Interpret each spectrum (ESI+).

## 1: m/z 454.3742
447.3476=3 / 437.3479=24 (C23H49O7+ (loss of NH3)) / 287.2580=3 / 283.1751=17 (C12H27O7+) / 243.2321=8 (C15H31O2+) / 195.1228=3 / 177.1125=15 (C8H17O4+) / 155.1797=3 / 133.0861=54 (C6H13O3+) / 117.0911=3 / 99.1170=3 / 97.1014=3 / 89.0599=100 (C4H9O2+) / 85.1014=19 (C6H13+)
-> [M+NH4]+ of C23H48O7; a weak lead is CCCCCCCCCCCOCCOCCOCCOCCOCCOCCO or something close to it. Likely class: Organooxygen compounds. Estimated probability 0.66. Retention 10.6 min.
Candidates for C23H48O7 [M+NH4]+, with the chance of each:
- CCCCCCCCCCCOCCOCCOCCOCCOCCOCCO (0.66)
- none of these (0.34)

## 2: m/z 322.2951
305.2690=7 (C17H37O4+ (loss of NH3)) / 151.0968=100 (C6H15O4+) / 133.0861=17 / 107.0705=7 (C4H11O3+) / 89.0599=84 / 85.1014=15 (C6H13+)
-> [M+NH4]+ of C17H36O4; a weak lead is 2-[2-(2-undecoxyethoxy)ethoxy]ethanol, CCCCCCCCCCCOCCOCCOCCO or something close to it. Likely class: Organooxygen compounds. Estimated probability 0.69. Retention 10.6 min.
Candidates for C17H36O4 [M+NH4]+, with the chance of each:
- 2-[2-(2-undecoxyethoxy)ethoxy]ethanol, CCCCCCCCCCCOCCOCCOCCO (0.69)
- 2-[2-[2-(9-methyldecoxy)ethoxy]ethoxy]ethanol, CC(C)CCCCCCCCOCCOCCOCCO (0.07)
- none of these (0.24)

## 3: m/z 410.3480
393.3217=33 (C21H45O6+ (loss of NH3)) / 287.2580=3 / 243.2321=6 / 239.1492=28 (C10H23O6+) / 195.1230=4 / 177.1124=11 / 155.1796=2 / 151.0968=4 (C6H15O4+) / 133.0861=59 / 117.0911=2 / 99.1169=3 / 97.1014=3 / 89.0599=100 / 85.1014=19 (C6H13+)
-> [M+NH4]+ of C21H44O6; a weak lead is 2-[2-[2-[2-(2-undecoxyethoxy)ethoxy]ethoxy]ethoxy]ethanol, CCCCCCCCCCCOCCOCCOCCOCCOCCO or something close to it. Likely class: Organooxygen compounds. Estimated probability 0.66. Retention 10.6 min.
Candidates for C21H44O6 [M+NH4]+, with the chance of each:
- 2-[2-[2-[2-(2-undecoxyethoxy)ethoxy]ethoxy]ethoxy]ethanol, CCCCCCCCCCCOCCOCCOCCOCCOCCO (0.66)
- CC(C)CCCCCCCCOCCOCCOCCOCCOCCO (0.05)
- none of these (0.29)

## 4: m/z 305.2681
151.0968=35 (C6H15O4+) / 133.0861=19 / 107.0704=5 (C4H11O3+) / 89.0599=100 / 85.1014=20 (C6H13+)
-> [M+H]+ of C17H36O4; probably 2-[2-(2-undecoxyethoxy)ethoxy]ethanol, CCCCCCCCCCCOCCOCCOCCO or a near isomer. Likely class: Organooxygen compounds. Estimated probability 0.71. Retention 10.6 min.
Candidates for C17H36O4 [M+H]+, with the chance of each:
- 2-[2-(2-undecoxyethoxy)ethoxy]ethanol, CCCCCCCCCCCOCCOCCOCCO (0.71)
- 2-[2-[2-(8-methyldecoxy)ethoxy]ethoxy]ethanol, CCC(C)CCCCCCCOCCOCCOCCO (0.03)
- none of these (0.26)

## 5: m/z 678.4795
661.4513=17 (C35H65O11+ (loss of NH3)) / 291.2321=39 (C19H31O2+) / 247.2062=14 (C17H27O+) / 184.0739=6 / 177.1120=18 (C8H17O4+) / 165.0910=12 (C10H13O2+) / 149.0964=21 (C10H13O+) / 147.0805=19 (C10H11O+) / 135.0807=18 (C9H11O+) / 133.0860=69 (C6H13O3+) / 121.0653=26 (C8H9O+) / 89.0599=100 (C4H9O2+) / 87.0444=26 (C4H7O2+) / 85.1015=16 (C6H13+)
-> [M+NH4]+ of C35H64O11; a weak lead is CCCCCCCCCc1ccc(OCCOCCOCCOCCOCCOCCOCCOCCOCCOCCO)cc1 or something close to it. Estimated probability 0.52. Retention 10.7 min.
Candidates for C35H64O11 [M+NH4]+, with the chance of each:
- CCCCCCCCCc1ccc(OCCOCCOCCOCCOCCOCCOCCOCCOCCOCCO)cc1 (0.17)
- CCCCCCC(C)(C)c1ccc(OCCOCCOCCOCCOCCOCCOCCOCCOCCOCCO)cc1 (0.14)
- CC(C)CC(C)CC(C)c1ccc(OCCOCCOCCOCCOCCOCCOCCOCCOCCOCCO)cc1 (0.06)
- none of these (0.63)

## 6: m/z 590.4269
573.4006=22 (C31H57O9+ (loss of NH3)) / 447.2594=11 (C22H39O9+) / 335.2581=9 / 291.2318=45 (C19H31O2+) / 247.2059=29 (C17H27O+) / 209.1174=9 (C12H17O3+) / 177.1125=22 / 165.0913=21 (C10H13O2+) / 147.0807=13 (C10H11O+) / 133.0861=77 / 121.0649=28 (C8H9O+) / 89.0599=100 / 87.0443=15 (C4H7O2+) / 85.1014=23 (C6H13+)
-> [M+NH4]+ of C31H56O9; a weak lead is CCCCCCCCCc1ccc(OCCOCCOCCOCCOCCOCCOCCOCCO)cc1 or something close to it. Likely class: Phenol ethers. Estimated probability 0.52. Retention 10.7 min.
Candidates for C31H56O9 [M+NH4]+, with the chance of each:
- CCCCCCCCCc1ccc(OCCOCCOCCOCCOCCOCCOCCOCCO)cc1 (0.30)
- CCCCCCC(C)(C)c1ccc(OCCOCCOCCOCCOCCOCCOCCOCCO)cc1 (0.20)
- none of these (0.50)

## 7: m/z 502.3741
485.3481=32 (C27H49O7+ (loss of NH3)) / 359.2071=55 (C18H31O7+) / 291.2318=39 / 247.2060=27 (C17H27O+) / 209.1176=16 (C12H17O3+) / 177.1126=19 / 165.0914=44 (C10H13O2+) / 147.0807=12 (C10H11O+) / 133.0861=73 / 121.0650=54 (C8H9O+) / 93.0701=7 (C7H9+) / 89.0599=100 / 87.0443=7 (C4H7O2+) / 85.1015=22 (C6H13+)
-> [M+NH4]+ of C27H48O7; a weak lead is CCCCCCCCCc1ccc(OCCOCCOCCOCCOCCOCCO)cc1 or something close to it. Likely class: Benzene and substituted derivatives. Estimated probability 0.51. Retention 10.7 min.
Candidates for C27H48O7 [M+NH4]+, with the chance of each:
- CCCCCCC(C)(C)c1ccc(OCCOCCOCCOCCOCCOCCO)cc1 (0.21)
- CCCCCCCCCc1ccc(OCCOCCOCCOCCOCCOCCO)cc1 (0.14)
- none of these (0.65)

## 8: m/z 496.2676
447.2147=8 (C22H36ClO7+ (loss of CH7NO)) / 428.2893=4 / 277.1203=100 (C13H22ClO4+) / 263.1046=3 / 245.0945=8 (C12H18ClO3+) / 203.1281=27 (C10H19O4+) / 157.1229=3 / 153.0913=8 (C9H13O2+) / 135.0808=7 (C9H11O+) / 125.0964=28 (C8H13O+) / 107.0857=9 (C8H11+) / 97.1014=16 (C7H13+) / 93.0701=3 / 83.0857=4
-> Ion C23H43ClNO8+, likely [M+NH4]+ of C23H39ClO8; structure open. Likely class: Carboxylic acids and derivatives. Estimated probability 0.78. Retention 10.7 min.

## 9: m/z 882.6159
882.6179=9 (C45H88NO15+ (precursor)) / 277.2159=91 (C18H29O2+) / 233.1904=100 (C16H25O+) / 175.0973=11 (C8H15O4+) / 165.0904=11 (C10H13O2+) / 149.0968=9 (C10H13O+) / 147.0806=37 (C10H11O+) / 133.0860=40 (C6H13O3+) / 131.0705=25 (C6H11O3+) / 121.0650=28 (C8H9O+) / 119.0857=9 (C9H11+) / 119.0492=9 (C8H7O+) / 89.0599=65 (C4H9O2+) / 87.0443=97 (C4H7O2+)
-> Tentative composition C45H88NO15+. Estimated probability 0.51. Retention 10.7 min.

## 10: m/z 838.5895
277.2164=86 (C18H29O2+) / 259.2051=10 (C18H27O+) / 233.1904=70 (C16H25O+) / 177.1122=12 (C8H17O4+) / 175.0970=22 (C8H15O4+) / 165.0914=17 (C10H13O2+) / 149.0965=18 (C10H13O+) / 147.0807=34 (C10H11O+) / 135.0807=12 (C9H11O+) / 133.0862=49 (C6H13O3+) / 131.0706=30 (C6H11O3+) / 121.0650=30 (C8H9O+) / 89.0599=71 (C4H9O2+) / 87.0443=100 (C4H7O2+)
-> Tentative composition C43H84NO14+. Estimated probability 0.67. Retention 10.7 min.

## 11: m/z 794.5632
321.2421=13 (C20H33O3+) / 277.2162=87 (C18H29O2+) / 259.2059=13 (C18H27O+) / 233.1903=81 (C16H25O+) / 177.1125=14 (C8H17O4+) / 175.0970=25 (C8H15O4+) / 165.0912=20 (C10H13O2+) / 149.0966=17 (C10H13O+) / 147.0808=36 (C10H11O+) / 133.0861=46 (C6H13O3+) / 131.0705=36 (C6H11O3+) / 121.0650=35 (C8H9O+) / 89.0599=63 (C4H9O2+) / 87.0443=100 (C4H7O2+)
-> Ion C41H80NO13+, likely [M+NH4]+ of C41H76O13; structure open. Estimated probability 0.80. Retention 10.7 min.

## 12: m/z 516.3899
499.3638=15 (C28H51O7+ (loss of NH3)) / 311.1851=33 / 293.1746=13 / 277.2162=100 (C18H29O2+) / 233.1903=35 (C16H25O+) / 225.1490=28 (C13H21O3+) / 205.1227=19 (C13H17O2+) / 165.0913=19 (C10H13O2+) / 149.0964=15 (C10H13O+) / 147.0807=18 (C10H11O+) / 133.0861=20 / 121.0650=20 (C8H9O+) / 89.0599=39 / 87.0443=29 (C4H7O2+)
-> Ion C28H54NO7+, likely [M+NH4]+ of C28H50O7; structure open. Estimated probability 0.88. Retention 10.7 min.
Candidates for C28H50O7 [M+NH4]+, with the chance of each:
- CCOCCOCCOCCOCCOCCOCCOc1ccc(C(C)(C)CC(C)(C)C)cc1 (in silico) (0.07)
- CCCCCCCCCCc1ccc(OCCOCCOCCOCCOCCOCCO)cc1 (0.04)
- none of these (0.89)

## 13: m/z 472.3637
455.3374=31 (C26H47O6+ (loss of NH3)) / 321.2426=18 / 277.2161=42 / 267.1591=22 / 249.1488=45 (C15H21O3+) / 233.1903=100 (C16H25O+) / 181.1226=54 (C11H17O2+) / 161.0963=32 (C11H13O+) / 147.0806=18 (C10H11O+) / 133.0861=58 / 121.0649=47 (C8H9O+) / 117.0548=25 (C5H9O3+) / 89.0599=35 / 87.0443=63 (C4H7O2+)
-> [M+NH4]+ of C26H46O6; a weak lead is CCOCCOCCOCCOCCOCCOc1ccc(C(C)(C)CC(C)(C)C)cc1 or something close to it. Estimated probability 0.51. Retention 10.7 min.
Candidates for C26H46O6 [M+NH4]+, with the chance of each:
- CCOCCOCCOCCOCCOCCOc1ccc(C(C)(C)CC(C)(C)C)cc1 (0.18)
- CCC(C)(C)c1ccc(OCCOCCOCCOCCOCCO)c(C(C)(C)CC)c1 (0.11)
- none of these (0.71)

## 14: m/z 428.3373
411.3115=13 (C24H43O5+ (loss of NH3)) / 299.1849=14 (C16H27O5+) / 299.1485=14 / 277.2162=100 / 233.1903=22 (C16H25O+) / 223.1333=10 (C13H19O3+) / 205.1227=15 (C13H17O2+) / 165.0913=43 (C10H13O2+) / 161.0963=13 (C11H13O+) / 149.0964=10 (C10H13O+) / 147.0807=12 (C10H11O+) / 121.0650=23 (C8H9O+) / 117.0548=54 (C5H9O3+) / 101.0599=6 (C5H9O2+)
-> Tentative composition C24H46NO5+. A better scan would help confirm this. Estimated probability 0.62. Retention 10.8 min.

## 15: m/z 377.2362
191.0375=12 (C7H11O4S+) / 163.0969=18 (C7H15O4+) / 119.0857=12 (C9H11+) / 119.0163=100 (C4H7O2S+) / 109.1014=16 (C8H13+) / 107.0856=12 (C8H11+) / 105.0007=58 (C3H5O2S+) / 103.0391=28 (C4H7O3+) / 95.0857=14 (C7H11+) / 89.0599=30 / 87.0443=38 (C4H7O2+) / 85.1014=25 (C6H13+) / 85.0650=32 (C5H9O+) / 81.0702=12 (C6H9+)
-> Ion C19H37O5S+, likely [M+H]+ of C19H36O5S; structure open. Likely class: Carboxylic acids and derivatives. A better scan would help confirm this. Estimated probability 0.85. Retention 10.8 min.

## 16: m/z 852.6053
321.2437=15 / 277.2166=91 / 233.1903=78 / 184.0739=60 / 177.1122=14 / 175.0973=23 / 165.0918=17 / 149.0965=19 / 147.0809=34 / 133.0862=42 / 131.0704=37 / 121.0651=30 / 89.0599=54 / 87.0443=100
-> By mass alone: 165.0918 C10H13O2+, 149.0965 C10H13O+, 133.0862 C6H13O3+, 131.0704 C6H11O3+, 121.0651 C8H9O+, 89.0599 C4H9O2+, 87.0443 C4H7O2+. Possible markers: 133.0862 (polyethylene glycol unit), 89.0599 (polyethylene glycol unit). Formula: undetermined. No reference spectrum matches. Retention 10.8 min.

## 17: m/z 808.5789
321.2427=11 (C20H33O3+) / 277.2161=100 (C18H29O2+) / 259.2054=11 (C18H27O+) / 233.1903=73 (C16H25O+) / 177.1123=13 (C8H17O4+) / 175.0970=28 (C8H15O4+) / 165.0913=16 (C10H13O2+) / 149.0963=17 (C10H13O+) / 147.0807=35 (C10H11O+) / 133.0861=40 (C6H13O3+) / 131.0705=37 (C6H11O3+) / 121.0650=33 (C8H9O+) / 89.0599=52 (C4H9O2+) / 87.0443=98 (C4H7O2+)
-> Ion C42H82NO13+, likely [M+NH4]+ of C42H78O13; structure open. Estimated probability 0.84. Retention 10.9 min.
Candidates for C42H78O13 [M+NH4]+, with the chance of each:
- CCCCCCCCc1ccc(OCCOCCOCCOCCOCCOCCOCCOCCOCCOCCOCCOCCOCCCC)cc1 (0.07)
- CC(C)CCCCC(CC(C)C)c1ccc(OCCOCCOCCOCCOCCOCCOCCOCCOCCOCCOCCOCCO)cc1 (0.03)
- none of these (0.90)

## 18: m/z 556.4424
539.4164=12 (C28H59O9+ (loss of NH3)) / 447.3463=5 / 371.2269=8 (C16H35O9+) / 257.2479=8 (C16H33O2+) / 177.1125=19 (C8H17O4+) / 133.0861=59 (C6H13O3+) / 131.0704=8 (C6H11O3+) / 117.0912=9 (C6H13O2+) / 109.1013=5 (C8H13+) / 97.1015=6 (C7H13+) / 95.0857=5 (C7H11+) / 89.0599=100 (C4H9O2+) / 87.0443=6 (C4H7O2+) / 85.1014=16 (C6H13+)
-> [M+NH4]+ of C28H58O9; a weak lead is Octaethylene glycol monododecyl ether, CCCCCCCCCCCCOCCOCCOCCOCCOCCOCCOCCOCCO or something close to it. Likely class: Organooxygen compounds. Estimated probability 0.57. Retention 10.9 min.
Candidates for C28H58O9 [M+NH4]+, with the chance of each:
- Octaethylene glycol monododecyl ether, CCCCCCCCCCCCOCCOCCOCCOCCOCCOCCOCCOCCO (0.57)
- none of these (0.43)

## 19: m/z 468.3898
451.3636=24 (C24H51O7+ (loss of NH3)) / 447.3475=3 / 301.2737=3 / 283.1751=15 (C12H27O7+) / 257.2476=8 (C16H33O2+) / 239.1492=3 / 177.1124=16 / 133.0861=52 / 117.0911=3 / 111.1170=3 / 99.1170=2 / 97.1014=4 / 89.0599=100 / 85.1014=17 (C6H13+)
-> Ion C24H54NO7+, likely [M+NH4]+ of C24H50O7; structure open. Likely class: Organooxygen compounds. Estimated probability 0.82. Retention 10.9 min.
Candidates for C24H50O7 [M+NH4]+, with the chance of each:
- Hexaethylene glycol monododecyl ether, CCCCCCCCCCCCOCCOCCOCCOCCOCCOCCO (0.29)
- CCCCCCCCCCC(C)OCCOCCOCCOCCOCCOCCO (in silico) (0.05)
- none of these (0.66)

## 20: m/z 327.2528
313.2370=77 (C18H33O4+ (loss of CH2)) / 295.2265=42 (C18H31O3+ (loss of CH4O)) / 277.2162=100 (C18H29O2+ (loss of CH6O2)) / 249.2217=17 (C17H29O+ (loss of C2H6O3)) / 231.2110=15 (C17H27+ (loss of C2H8O4)) / 135.1169=25 (C10H15+) / 133.1013=13 (C10H13+) / 121.1014=35 (C9H13+) / 109.1014=15 (C8H13+) / 107.0857=17 (C8H11+) / 95.0857=27 (C7H11+) / 93.0701=23 (C7H9+) / 83.0858=14 (C6H11+) / 81.0701=22 (C6H9+)
-> Ion C19H35O4+, likely [M+H]+ of C19H34O4; structure open. Likely class: Fatty Acyls. Estimated probability 0.75. Retention 10.9 min.

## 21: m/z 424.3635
407.3373=33 (C22H47O6+ (loss of NH3)) / 301.2734=3 / 257.2477=6 / 239.1492=22 (C10H23O6+) / 195.1229=3 / 177.1124=12 / 151.0967=4 (C6H15O4+) / 133.0861=57 / 111.1170=3 / 107.0704=2 / 99.1169=2 / 97.1014=4 / 89.0599=100 / 85.1014=18 (C6H13+)
-> [M+NH4]+ of C22H46O6; probably Laureth-5, CCCCCCCCCCCCOCCOCCOCCOCCOCCO or a near isomer. Likely class: Organooxygen compounds. Estimated probability 0.82. Retention 10.9 min.
Candidates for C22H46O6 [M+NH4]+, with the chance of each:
- Laureth-5, CCCCCCCCCCCCOCCOCCOCCOCCOCCO (0.82)
- none of these (0.18)

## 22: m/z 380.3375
363.3112=49 (C20H43O5+ (loss of NH3)) / 257.2475=4 / 195.1229=40 (C8H19O5+) / 177.1124=11 / 151.0967=7 (C6H15O4+) / 133.0861=44 / 111.1170=2 / 107.0704=6 (C4H11O3+) / 97.1014=3 / 89.0599=100 / 85.1014=16 (C6H13+)
-> [M+NH4]+ of C20H42O5; probably 3,6,9,12-Tetraoxatetracosan-1-ol, CCCCCCCCCCCCOCCOCCOCCOCCO or a near isomer. Likely class: Organooxygen compounds. Estimated probability 0.83. Retention 10.9 min.
Candidates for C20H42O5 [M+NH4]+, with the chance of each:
- 3,6,9,12-Tetraoxatetracosan-1-ol, CCCCCCCCCCCCOCCOCCOCCOCCO (0.83)
- 2-[2-[2-[2-(3-methylundecoxy)ethoxy]ethoxy]ethoxy]ethanol, CCCCCCCCC(C)CCOCCOCCOCCOCCO (0.06)
- none of these (0.11)

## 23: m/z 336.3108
319.2843=25 (C18H39O4+ (loss of NH3)) / 257.2474=2 / 151.0967=70 (C6H15O4+) / 133.0860=30 / 107.0704=6 (C4H11O3+) / 97.1013=2 / 89.0599=100 / 85.1014=18 (C6H13+)
-> [M+NH4]+ of C18H38O4; probably Triethylene Glycol Monododecyl Ether, CCCCCCCCCCCCOCCOCCOCCO or a near isomer. Likely class: Organooxygen compounds. Estimated probability 0.72. Retention 10.9 min.
Candidates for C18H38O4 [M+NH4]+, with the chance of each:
- Triethylene Glycol Monododecyl Ether, CCCCCCCCCCCCOCCOCCOCCO (0.72)
- 2-[2-[2-(10-methylundecoxy)ethoxy]ethoxy]ethanol, CC(C)CCCCCCCCCOCCOCCOCCO (0.06)
- 2-[2-[2-(3-methylundecoxy)ethoxy]ethoxy]ethanol, CCCCCCCCC(C)CCOCCOCCOCCO (0.05)
- 2-[2-[2-(9-methylundecoxy)ethoxy]ethoxy]ethanol, CCC(C)CCCCCCCCOCCOCCOCCO (0.04)
- 2-[2-[2-(5-methylundecoxy)ethoxy]ethoxy]ethanol, CCCCCCC(C)CCCCOCCOCCOCCO (0.03)
- none of these (0.10)

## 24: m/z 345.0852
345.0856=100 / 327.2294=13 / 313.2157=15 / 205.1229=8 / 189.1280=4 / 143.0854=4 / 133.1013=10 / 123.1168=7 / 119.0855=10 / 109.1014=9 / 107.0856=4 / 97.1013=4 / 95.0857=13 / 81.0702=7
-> By mass alone: 143.0854 C11H11+, 133.1013 C10H13+, 123.1168 C9H15+, 119.0855 C9H11+, 109.1014 C8H13+, 107.0856 C8H11+, 97.1013 C7H13+, 95.0857 C7H11+, 81.0702 C6H9+. Formula: undetermined. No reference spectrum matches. Retention 10.9 min.

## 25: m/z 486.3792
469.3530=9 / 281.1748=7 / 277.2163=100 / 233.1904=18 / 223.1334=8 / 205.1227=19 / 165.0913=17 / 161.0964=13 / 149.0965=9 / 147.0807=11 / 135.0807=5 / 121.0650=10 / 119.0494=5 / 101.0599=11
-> By mass alone: 149.0965 C10H13O+, 135.0807 C9H11O+, 121.0650 C8H9O+, 101.0599 C5H9O2+. Formula: undetermined. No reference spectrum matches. Retention 10.9 min.

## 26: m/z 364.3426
346.2454=12 / 319.2846=22 (C18H39O4+ (loss of C2H7N)) / 252.0506=76 / 251.0482=54 / 165.0762=37 / 151.0971=55 (C6H15O4+) / 147.0654=26 / 133.0862=28 / 119.0707=32 (C5H11O3+) / 111.1171=29 (C8H15+) / 107.0706=28 (C4H11O3+) / 103.0391=81 (C4H7O3+) / 89.0600=100 / 87.0444=51 (C4H7O2+)
-> Tentative composition C20H46NO4+. Estimated probability 0.57. Retention 10.9 min.
Candidates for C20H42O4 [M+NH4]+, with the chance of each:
- 2-[2-(2-tetradecoxyethoxy)ethoxy]ethanol, CCCCCCCCCCCCCCOCCOCCOCCO (0.38)
- none of these (0.62)

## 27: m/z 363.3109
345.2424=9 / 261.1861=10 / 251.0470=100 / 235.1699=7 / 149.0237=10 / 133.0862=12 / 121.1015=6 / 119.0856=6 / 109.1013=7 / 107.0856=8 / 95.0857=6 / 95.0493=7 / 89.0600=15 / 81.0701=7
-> The ion is C20H43O5+. A better scan would help confirm this. Retention 10.9 min.

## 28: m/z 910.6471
277.2160=84 (C18H29O2+) / 233.1902=64 (C16H25O+) / 193.1225=10 (C12H17O2+) / 175.0970=28 (C8H15O4+) / 165.0913=22 (C10H13O2+) / 163.1119=10 (C11H15O+) / 149.0966=19 (C10H13O+) / 147.0808=46 (C10H11O+) / 133.0859=37 (C6H13O3+) / 131.0702=34 (C6H11O3+) / 121.0652=37 (C8H9O+) / 119.0859=10 (C9H11+) / 89.0600=71 (C4H9O2+) / 87.0443=100 (C4H7O2+)
-> Tentative composition C47H92NO15+. Estimated probability 0.51. Retention 10.9 min.

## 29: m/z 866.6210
447.3468=14 (C28H47O4+) / 277.2161=100 (C18H29O2+) / 259.2057=9 (C18H27O+) / 233.1905=77 (C16H25O+) / 175.0971=27 (C8H15O4+) / 165.0914=8 (C10H13O2+) / 149.0968=14 (C10H13O+) / 147.0806=36 (C10H11O+) / 135.0806=15 (C9H11O+) / 133.0862=40 (C6H13O3+) / 131.0705=30 (C6H11O3+) / 121.0650=32 (C8H9O+) / 89.0599=65 (C4H9O2+) / 87.0443=96 (C4H7O2+)
-> Tentative composition C45H88NO14+. Estimated probability 0.54. Retention 11.0 min.

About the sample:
Source given for the study: environmental samples
Instrument: Q-Exactive
Preparation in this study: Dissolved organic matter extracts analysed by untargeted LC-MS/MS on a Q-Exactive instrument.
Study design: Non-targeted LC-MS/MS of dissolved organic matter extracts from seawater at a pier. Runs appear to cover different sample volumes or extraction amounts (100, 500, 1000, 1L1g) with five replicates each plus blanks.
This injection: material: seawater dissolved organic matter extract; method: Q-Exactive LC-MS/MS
Study: DOM Scripps Pier - 02162016
Tags: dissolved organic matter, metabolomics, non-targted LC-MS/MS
